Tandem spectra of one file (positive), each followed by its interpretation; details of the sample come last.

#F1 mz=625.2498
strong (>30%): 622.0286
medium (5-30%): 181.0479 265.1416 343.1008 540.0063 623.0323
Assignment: Tentative composition C30H41O14+. Much of the strong signal is not assigned to this ion. tR 3.2 min.

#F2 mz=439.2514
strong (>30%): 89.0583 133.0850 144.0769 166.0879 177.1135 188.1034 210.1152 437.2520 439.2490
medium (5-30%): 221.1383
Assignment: No formula scored well. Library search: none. tR 3.2 min.

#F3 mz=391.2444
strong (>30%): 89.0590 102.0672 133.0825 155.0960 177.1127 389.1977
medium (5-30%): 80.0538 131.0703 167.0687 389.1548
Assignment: Small ions: 131.0703 C6H11O3+, 89.0590 C4H9O2+. Commonly read as 89.0590 (polyethylene glycol unit), though other structures fit. No formula scored well. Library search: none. tR 3.2 min.

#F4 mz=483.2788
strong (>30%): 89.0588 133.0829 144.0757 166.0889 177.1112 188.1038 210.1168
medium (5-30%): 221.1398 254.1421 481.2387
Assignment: Small ions: 144.0757 C5H10N3O2+, 89.0588 C4H9O2+. Commonly read as 89.0588 (polyethylene glycol unit), though other structures fit. No formula scored well. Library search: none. tR 3.3 min.

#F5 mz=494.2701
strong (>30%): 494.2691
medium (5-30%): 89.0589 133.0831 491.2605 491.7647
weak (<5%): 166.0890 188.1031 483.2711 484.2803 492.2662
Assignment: Tentative composition C24H41NNaO8+. Another ion of the same compound would help confirm this. tR 3.3 min.

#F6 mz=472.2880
strong (>30%): 89.0588 [C4H9O2+] 133.0856 [C6H13O3+] 155.0975 177.1113
medium (5-30%): 87.0437 [C4H7O2+] 124.0785 146.0934 199.1265 221.1379 [C10H21O5+] 243.1528
Assignment: Tentative composition C24H42NO8+. A better scan would help confirm this. Confidence 0.67. tR 3.2 min.

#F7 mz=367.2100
strong (>30%): 251.1236 [C12H20NaO4+] 367.2070 [C18H32NaO6+ precursor]
medium (5-30%): 293.1352 [C14H22NaO5+] 309.1652 [C15H26NaO5+] 349.1960 [C18H30NaO5+] 365.1925
weak (<5%): 167.0697 [C9H11O3+] 233.1150 265.1407 [C13H22NaO4+] 291.1505
Assignment: The ion is C18H32NaO6+. A better scan would help confirm this. Confidence 0.90. tR 3.2 min.

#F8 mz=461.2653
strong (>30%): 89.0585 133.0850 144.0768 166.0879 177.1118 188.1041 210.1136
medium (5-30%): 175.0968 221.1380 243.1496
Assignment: Small ions: 89.0585 C4H9O2+. Commonly read as 89.0585 (polyethylene glycol unit), though other structures fit. No formula scored well. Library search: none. tR 3.2 min.
